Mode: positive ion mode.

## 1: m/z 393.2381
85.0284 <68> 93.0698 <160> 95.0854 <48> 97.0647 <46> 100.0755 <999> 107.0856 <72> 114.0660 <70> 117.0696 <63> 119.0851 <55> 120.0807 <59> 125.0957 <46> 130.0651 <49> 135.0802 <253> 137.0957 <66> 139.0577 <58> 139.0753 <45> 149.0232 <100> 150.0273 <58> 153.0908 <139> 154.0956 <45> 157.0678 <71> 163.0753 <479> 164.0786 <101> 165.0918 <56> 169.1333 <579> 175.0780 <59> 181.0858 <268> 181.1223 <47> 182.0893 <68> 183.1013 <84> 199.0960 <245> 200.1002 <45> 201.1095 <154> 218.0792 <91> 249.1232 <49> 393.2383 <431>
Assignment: Formula candidates: C21H33N2O5+, score 0.55. Top candidate: [M+H]+ of C21H32N2O5. Assuming C21H33N2O5+: assigned ions: 249.1232 C13H17N2O3+, 199.0960 C10H15O4+, 183.1013 C10H15O3+, 181.1223 C11H17O2+, 181.0858 C10H13O3+, 169.1333 C9H17N2O+, 165.0918 C10H13O2+, 163.0753 C10H11O2+, 153.0908 C9H13O2+, 149.0232 C8H5O3+, 139.0753 C8H11O2+, 137.0957 C9H13O+, 135.0802 C9H11O+, 130.0651 C9H8N+, 125.0957 C8H13O+, 120.0807 C8H10N+, 119.0851 C9H11+, 117.0696 C9H9+, 107.0856 C8H11+, 100.0755 C5H10NO+, 97.0647 C6H9O+, 95.0854 C7H11+, 93.0698 C7H9+, 85.0284 C4H5O2+. Retention 2.8 min.

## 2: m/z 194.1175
58.0654 <110>[C3H8N+] 61.0400 <95> 69.0700 <56>[C5H9+] 70.0653 <90>[C4H8N+] 72.0808 <56>[C4H10N+] 79.0541 <63>[C6H7+] 81.0699 <96>[C6H9+] 91.0541 <222>[C7H7+] 93.0698 <183>[C7H9+] 95.0488 <99>[C6H7O+ (loss of C5H9NO)] 95.0852 <61>[C7H11+ (loss of C4H5NO2)] 97.0648 <96>[C6H9O+ (loss of C5H7NO)] 98.0599 <462>[C5H8NO+ (loss of C6H8O)] 105.0336 <136>[C7H5O+ (loss of C4H11NO)] 105.0698 <237>[C8H9+ (loss of C3H7NO2)] 107.0853 <127>[C8H11+ (loss of C3H5NO2)] 117.0698 <63>[C9H9+ (loss of C2H7NO2)] 119.0488 <59>[C8H7O+ (loss of C3H9NO)] 119.0854 <180>[C9H11+ (loss of C2H5NO2)] 120.0442 <65>[C7H6NO+ (loss of C4H10O)] 123.0439 <62>[C7H7O2+ (loss of C4H9N)] 131.0852 <108>[C10H11+ (loss of CH5NO2)] 133.0647 <87>[C9H9O+ (loss of C2H7NO)] 133.1010 <539>[C10H13+ (loss of CH3NO2)] 134.1042 <111> 135.0440 <442>[C8H7O2+ (loss of C3H9N)] 135.0798 <77>[C9H11O+ (loss of C2H5NO)] 135.1169 <113>[C10H15+ (loss of CHNO2)] 137.0704 <73> 147.0803 <67>[C10H11O+ (loss of CH5NO)] 147.1167 <216> 153.0656 <91> 166.0853 <89>[C9H12NO2+ (loss of C2H4)] 166.1224 <244>[C10H16NO+ (loss of CO)] 175.1115 <187> 194.1170 <999>[C11H16NO2+ precursor]
Assignment: Tentative composition C11H16NO2+. Retention 2.7 min.

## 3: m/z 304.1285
61.0399 <27> 85.0285 <30> 129.0658 <27> 130.0498 <112>[C5H8NO3+] 130.0647 <71>[C9H8N+] 147.0762 <194>[C5H11N2O3+] 158.0600 <999>[C10H8NO+] 159.0634 <49> 191.1065 <42>[C12H15O2+] 209.1170 <26>
Assignment: Likely formula C15H17N3O4 ([M+H]+, ion C15H18N3O4+). Class: Carboxylic acids and derivatives. Retention 2.8 min.

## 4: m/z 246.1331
61.0400 <56> 71.0857 <209>[C5H11+] 81.0700 <22> 84.0444 <431>[C4H6NO+] 91.0542 <41>[C7H7+] 93.0699 <24> 99.0803 <157>[C6H11O+] 102.0548 <323>[C4H8NO2+] 121.1010 <46>[C9H13+] 129.0661 <23> 130.0498 <999>[C5H8NO3+] 131.0535 <20> 144.9917 <23> 145.1011 <30> 148.0603 <762>[C5H10NO4+ (loss of C6H10O)] 163.0024 <71> 163.1117 <34> 167.1068 <29> 182.1537 <114> 191.1067 <56> 200.1642 <64> 209.1173 <22> 246.1324 <22>[C11H20NO5+ precursor]
Assignment: [M+H]+ of C11H19NO5; best candidate, uncertain: Glu-C6:0, CCCCCC(=O)NC(CCC(=O)O)C(=O)O. Class: Carboxylic acids and derivatives. Retention 2.7 min.
Chance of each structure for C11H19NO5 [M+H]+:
Glu-C6:0, CCCCCC(=O)NC(CCC(=O)O)C(=O)O (56%)
other (44%)

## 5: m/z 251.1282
58.0655 <999> 67.0546 <77>[C5H7+] 79.0542 <94>[C6H7+] 81.0700 <155>[C6H9+] 83.0493 <56>[C5H7O+] 85.0285 <70>[C4H5O2+] 91.0540 <108>[C7H7+] 93.0697 <98>[C7H9+] 95.0854 <117>[C7H11+] 105.0698 <208>[C8H9+] 107.0490 <58>[C7H7O+] 107.0854 <139>[C8H11+] 109.0646 <62>[C7H9O+] 109.1010 <183>[C8H13+] 117.0699 <65>[C9H9+] 123.0801 <150>[C8H11O+] 125.0959 <145>[C8H13O+] 126.0218 <79> 131.0853 <117>[C10H11+] 133.0645 <156>[C9H9O+] 133.1009 <246>[C10H13+] 145.1010 <124>[C11H13+] 151.0751 <70>[C9H11O2+] 151.1116 <170>[C10H15O+] 169.1010 <142>[C13H13+ (loss of CH6O4)] 169.1224 <96>[C10H17O2+ (loss of C4H2O2)] 173.0959 <127>[C12H13O+ (loss of C2H6O3)] 176.0705 <62> 186.1488 <88> 187.1116 <205>[C13H15O+ (loss of CH2O2 + H2O)] 191.1063 <130>[C12H15O2+ (loss of C2H4O2)] 205.1219 <87>[C13H17O2+ (loss of CH2O2)] 209.1170 <61>[C12H17O3+ (loss of C2H2O)] 215.1067 <187>[C14H15O2+ (loss of 2 H2O)] 233.1183 <228> 251.1267 <174>[C14H19O4+ precursor]
Assignment: Tentative composition C14H19O4+. Retention 2.7 min.

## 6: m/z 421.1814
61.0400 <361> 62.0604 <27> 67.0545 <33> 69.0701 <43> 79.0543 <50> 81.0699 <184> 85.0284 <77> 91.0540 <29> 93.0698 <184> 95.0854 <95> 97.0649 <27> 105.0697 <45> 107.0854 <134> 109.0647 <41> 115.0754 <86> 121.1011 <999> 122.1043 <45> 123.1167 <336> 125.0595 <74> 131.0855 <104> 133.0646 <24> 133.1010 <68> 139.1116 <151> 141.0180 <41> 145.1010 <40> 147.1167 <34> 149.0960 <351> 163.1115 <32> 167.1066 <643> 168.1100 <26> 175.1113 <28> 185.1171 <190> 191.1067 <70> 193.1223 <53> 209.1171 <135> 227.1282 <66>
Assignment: Formula candidates: C17H29N2O10+, score 0.85. Top candidate: [M+H]+ of C17H28N2O10. Assuming C17H29N2O10+: assigned ions: 227.1282 C12H19O4+, 209.1171 C12H17O3+, 193.1223 C12H17O2+, 191.1067 C12H15O2+, 185.1171 C10H17O3+, 167.1066 C10H15O2+, 149.0960 C10H13O+, 141.0180 C6H5O4+, 139.1116 C9H15O+, 133.1010 C10H13+, 131.0855 C10H11+, 125.0595 C7H9O2+, 123.1167 C9H15+, 121.1011 C9H13+, 115.0754 C6H11O2+, 109.0647 C7H9O+, 107.0854 C8H11+, 105.0697 C8H9+, 95.0854 C7H11+, 93.0698 C7H9+, 85.0284 C4H5O2+, 81.0699 C6H9+, 79.0543 C6H7+, 69.0701 C5H9+. Retention 2.8 min.

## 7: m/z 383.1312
70.0653 <33> 81.0700 <23> 85.0284 <61>[C4H5O2+] 91.0540 <22> 97.1011 <72>[C7H13+] 107.0852 <31> 111.1165 <45>[C8H15+] 114.0661 <854> 115.0694 <40> 117.0698 <57>[C9H9+] 121.0647 <37> 123.0804 <35> 125.0959 <109>[C8H13O+] 129.1272 <84>[C8H17O+] 131.0699 <33> 135.0805 <50>[C9H11O+] 141.0177 <40> 143.1065 <101>[C8H15O2+] 163.0754 <42>[C10H11O2+] 171.1010 <82>[C9H15O3+] 189.0935 <42> 189.1116 <223>[C9H17O4+] 190.1151 <44> 199.0207 <21> 205.0860 <31> 207.0990 <999>[C10H16NaO3+] 208.1020 <44> 222.1122 <21> 311.0670 <22> 383.1260 <48>
Assignment: Likely formula C16H24O9 ([M+Na]+, ion C16H24NaO9+). Retention 2.8 min.

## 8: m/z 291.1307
61.0399 <14> 62.0604 <23>[C2H8NO+] 67.0545 <15>[C5H7+] 70.0653 <12>[C4H8N+] 81.0699 <48>[C6H9+] 84.0807 <14>[C5H10N+] 85.0283 <12>[C4H5O2+] 93.0697 <13>[C7H9+] 95.0854 <15>[C7H11+] 102.0912 <78>[C5H12NO+] 107.0854 <14>[C8H11+] 123.0527 <60>[C4H8N2NaO+] 123.1167 <66>[C9H15+] 124.0370 <15>[C4H7NNaO2+] 125.0958 <8>[C8H13O+] 130.0497 <26>[C5H8NO3+] 131.0855 <15>[C10H11+] 135.0802 <12>[C9H11O+] 143.0940 <20> 145.0494 <21>[C6H9O4+] 149.0961 <19>[C10H13O+] 151.0477 <106>[C5H8N2NaO2+] 152.0317 <115>[C5H7NNaO3+] 167.1062 <25>[C10H15O2+] 169.0581 <120>[C5H10N2NaO3+] 193.1388 <18> 202.1073 <57>[C9H16NO4+ (loss of C4H4NNa)] 212.1642 <30> 219.1383 <15> 230.1748 <182> 231.0314 <19> 231.1777 <35> 237.1488 <16> 246.1102 <20>[C12H17NNaO3+ (loss of CH3NO)] 274.1044 <151>[C13H17NNaO4+ (loss of NH3)] 291.1309 <999>[C13H20N2NaO4+ precursor]
Assignment: Likely formula C13H20N2O4 ([M+Na]+, ion C13H20N2NaO4+). Class: Carboxylic acids and derivatives. Retention 2.7 min.

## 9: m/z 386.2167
58.0655 <67>[C3H8N+] 60.0811 <214>[C3H10N+] 79.0542 <24> 85.0284 <815>[C4H5O2+] 91.0541 <78>[C7H7+] 93.0698 <41>[C7H9+] 95.0491 <27> 105.0698 <161>[C8H9+] 107.0490 <74>[C7H7O+] 114.0660 <48> 119.0854 <420>[C9H11+] 121.0647 <23> 129.0699 <36>[C10H9+] 130.0498 <62>[C5H8NO3+] 133.1009 <84>[C10H13+] 137.0959 <39>[C9H13O+] 143.0853 <59>[C11H11+] 144.1018 <75>[C7H14NO2+] 147.0803 <195>[C10H11O+] 147.1165 <25> 157.0497 <45>[C7H9O4+] 161.0960 <193>[C11H13O+] 165.0908 <69>[C10H13O2+] 171.0801 <54>[C12H11O+] 189.0908 <197>[C12H13O2+] 193.0624 <23> 207.1012 <54>[C12H15O3+] 209.1143 <36> 210.1138 <27> 211.0939 <117> 249.1118 <36> 263.1269 <35> 267.1221 <28> 291.1222 <69>[C16H19O5+ (loss of C3H13NO2)] 323.1284 <26> 386.2170 <999>[C19H32NO7+ precursor]
Assignment: Likely formula C19H31NO7 ([M+H]+, ion C19H32NO7+). Class: Fatty Acyls. Retention 2.7 min.

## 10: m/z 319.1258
60.0812 <64>[C3H10N+] 69.0701 <29>[C5H9+] 81.0699 <25>[C6H9+] 85.0284 <364>[C4H5O2+] 86.0318 <21> 86.0965 <14> 93.0699 <17>[C7H9+] 94.0320 <11> 95.0854 <14> 97.0649 <13> 97.1010 <12> 103.0389 <16>[C4H7O3+] 111.1169 <16>[C8H15+] 114.0658 <11> 121.1012 <30>[C9H13+] 122.0270 <16> 139.0753 <11> 139.1115 <124>[C9H15O+] 140.1151 <18> 144.1021 <17>[C7H14NO2+] 157.0497 <10> 157.1223 <52>[C9H17O2+] 175.0963 <11> 215.0589 <10> 216.0626 <20>[C10H11NNaO3+] 231.1102 <261>[C11H16N2NaO2+ (loss of C3H4O3)] 232.0938 <58>[C11H15NNaO3+ (loss of C3H5NO2)] 234.0727 <9> 241.1432 <33> 242.1463 <9> 261.1202 <12> 276.0830 <18>[C12H15NNaO5+ (loss of C2H5N)] 277.1148 <22>[C12H18N2NaO4+ (loss of C2H2O)] 279.1311 <16> 301.1164 <14> 319.1259 <999>[C14H20N2NaO5+ precursor]
Assignment: Likely formula C14H20N2O5 ([M+Na]+, ion C14H20N2NaO5+). Class: Carboxylic acids and derivatives. Another ion of the same compound would help confirm this. Retention 2.7 min.

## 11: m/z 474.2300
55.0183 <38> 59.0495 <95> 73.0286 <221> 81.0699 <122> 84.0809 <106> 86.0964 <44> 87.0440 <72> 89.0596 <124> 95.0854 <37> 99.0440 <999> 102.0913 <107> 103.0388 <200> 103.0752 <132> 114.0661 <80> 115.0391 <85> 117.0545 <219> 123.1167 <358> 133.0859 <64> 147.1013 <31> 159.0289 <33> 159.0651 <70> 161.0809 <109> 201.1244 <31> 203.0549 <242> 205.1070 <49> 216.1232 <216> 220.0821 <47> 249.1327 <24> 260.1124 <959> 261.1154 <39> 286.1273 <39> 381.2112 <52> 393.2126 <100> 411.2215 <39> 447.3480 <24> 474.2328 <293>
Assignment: By mass alone: 161.0809 C7H13O4+, 159.0651 C7H11O4+, 133.0859 C6H13O3+, 123.1167 C9H15+, 117.0545 C5H9O3+, 115.0391 C5H7O3+, 114.0661 C4H8N3O+, 103.0752 C5H11O2+, 103.0388 C4H7O3+, 102.0913 C5H12NO+, 99.0440 C5H7O2+, 89.0596 C4H9O2+, 87.0440 C4H7O2+, 84.0809 C5H10N+, 81.0699 C6H9+, 73.0286 C3H5O2+, 59.0495 C3H7O+. Formula candidates: C20H37NNaO10+, score 0.11. Retention 2.8 min.

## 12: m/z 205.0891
55.0183 <21> 55.0547 <23> 61.0400 <33> 67.0545 <84>[C5H7+] 71.0494 <21> 79.0543 <56>[C6H7+] 81.0699 <986>[C6H9+] 82.0732 <26> 84.9597 <142> 85.0285 <22> 85.0647 <28> 91.0541 <23> 93.0698 <40>[C7H9+] 95.0854 <999>[C7H11+] 96.0888 <29> 98.9865 <32> 99.0440 <22> 99.0803 <135>[C6H11O+] 102.9701 <38> 105.0697 <44>[C8H9+] 109.1011 <23> 116.9970 <58> 119.9968 <20> 120.9806 <22> 123.0803 <612>[C8H11O+ (loss of CH6O2S)] 124.0836 <22> 133.1009 <28> 135.0074 <67> 141.0908 <88>[C8H13O2+ (loss of CH4OS)] 144.9920 <61> 163.0024 <215> 163.0750 <21> 181.0128 <23> 187.0787 <21> 205.0888 <71>[C9H17O3S+ precursor]
Assignment: Tentative composition C9H17O3S+. Retention 2.8 min.

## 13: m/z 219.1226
67.0545 <58>[C5H7+] 69.0337 <32> 91.0541 <128>[C7H7+] 93.0698 <127>[C7H9+] 95.0854 <337>[C7H11+] 101.0232 <68>[C4H5O3+] 109.1010 <210>[C8H13+] 119.0854 <769>[C9H11+] 120.0887 <39> 123.0803 <24> 137.0959 <999>[C9H13O+ (loss of CH6O4)] 138.0993 <45> 147.0802 <115>[C10H11O+ (loss of H8O4)] 155.1064 <135>[C9H15O2+ (loss of CH2O2 + H2O)] 165.0908 <334>[C10H13O2+ (loss of 3 H2O)] 183.1014 <126>[C10H15O3+ (loss of 2 H2O)] 201.1118 <216>[C10H17O4+ (loss of H2O)]
Assignment: [M+H]+ of C10H18O5; a weak lead is 4-hydroxydecanedioic acid, O=C(O)CCCCCC(O)CCC(=O)O or something close to it. Class: Hydroxy acids and derivatives. Retention 2.7 min.
Chance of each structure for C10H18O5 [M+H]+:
Hydroxysebacic acid, O=C(O)CCCCCCC(O)CC(=O)O (30%)
4-hydroxydecanedioic acid, O=C(O)CCCCCC(O)CCC(=O)O (5%)
5-Hydroxysebacate, O=C(O)CCCCC(O)CCCC(=O)O (5%)
2-Hydroxydecanedioic acid, O=C(O)CCCCCCCC(O)C(=O)O (3%)
other (57%)

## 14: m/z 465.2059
61.0400 <289> 81.0699 <241>[C6H9+] 85.0284 <223>[C4H5O2+] 91.0541 <247>[C7H7+] 93.0698 <216>[C7H9+] 95.0853 <173>[C7H11+] 97.0648 <186>[C6H9O+] 105.0699 <269>[C8H9+] 107.0854 <184>[C8H11+] 109.0645 <229>[C7H9O+] 114.0660 <169> 119.0854 <291>[C9H11+] 121.1008 <155>[C9H13+] 123.0800 <156>[C8H11O+] 131.0856 <260>[C10H11+] 133.1012 <809>[C10H13+] 135.0802 <154>[C9H11O+] 137.0960 <183>[C9H13O+] 147.1170 <722>[C11H15+] 149.0961 <172>[C10H13O+] 157.1012 <235>[C12H13+] 164.0704 <171>[C9H10NO2+] 171.1165 <192>[C13H15+] 175.1116 <664>[C12H15O+] 189.1274 <244>[C13H17O+] 193.1223 <999>[C12H17O2+] 207.1381 <163>[C13H19O2+] 211.1323 <403>[C12H19O3+] 217.1223 <467>[C14H17O2+] 219.1378 <218>[C14H19O2+] 229.1431 <193>[C12H21O4+] 235.1322 <493>[C14H19O3+] 237.1480 <161>[C14H21O3+] 253.1424 <265>[C14H21O4+] 270.1702 <271>[C14H24NO4+] 393.2107 <159>[C18H33O9+ (loss of CN2O2)]
Assignment: Tentative composition C19H33N2O11+. Another ion of the same compound would help confirm this. Retention 2.8 min.

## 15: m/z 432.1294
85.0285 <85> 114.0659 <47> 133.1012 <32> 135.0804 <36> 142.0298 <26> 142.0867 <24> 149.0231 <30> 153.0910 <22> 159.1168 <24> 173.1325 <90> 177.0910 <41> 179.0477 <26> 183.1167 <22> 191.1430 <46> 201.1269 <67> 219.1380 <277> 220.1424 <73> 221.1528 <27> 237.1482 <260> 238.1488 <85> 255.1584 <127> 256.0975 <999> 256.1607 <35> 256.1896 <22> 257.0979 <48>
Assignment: Mass differences fit C6H8O6 to 256.0975. By mass alone: 173.1325 C13H17+, 85.0285 C4H5O2+. Retention 2.8 min.

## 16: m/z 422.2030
57.0339 <106>[C3H5O+] 61.0400 <999> 79.0543 <102>[C6H7+] 81.0699 <204>[C6H9+] 85.0284 <96>[C4H5O2+] 91.0541 <134>[C7H7+] 93.0698 <241>[C7H9+] 95.0853 <93>[C7H11+] 97.0647 <144>[C6H9O+] 99.0804 <101>[C6H11O+] 105.0698 <219>[C8H9+] 107.0490 <125>[C7H7O+] 107.0854 <348>[C8H11+] 109.0647 <100>[C7H9O+] 111.0803 <239>[C7H11O+] 119.0854 <150>[C9H11+] 121.0647 <99>[C8H9O+] 121.1010 <299>[C9H13+] 123.1166 <148>[C9H15+] 131.0853 <204>[C10H11+] 133.0646 <147>[C9H9O+] 133.1010 <533>[C10H13+] 137.0958 <142>[C9H13O+] 147.1167 <606>[C11H15+] 149.0960 <288>[C10H13O+] 151.1115 <163>[C10H15O+] 157.1014 <117>[C12H13+] 165.1273 <115>[C11H17O+] 167.1065 <787>[C10H15O2+] 168.1099 <133> 169.1221 <226>[C10H17O2+] 175.1116 <558>[C12H15O+] 185.1169 <297>[C10H17O3+] 193.1222 <785>[C12H17O2+] 211.1327 <324>[C12H19O3+] 229.1432 <94>[C12H21O4+]
Assignment: Tentative composition C18H32NO10+. A better scan would help confirm this. Retention 2.8 min.

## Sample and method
Species: Homo sapiens
Acquired on: Q Exactive
Run details: material: urine; method: C18 RP-UHPLC, positive mode, Q Exactive; clinical group: type 1 diabetes, overweight
Title: IIN - Seed Urine Data
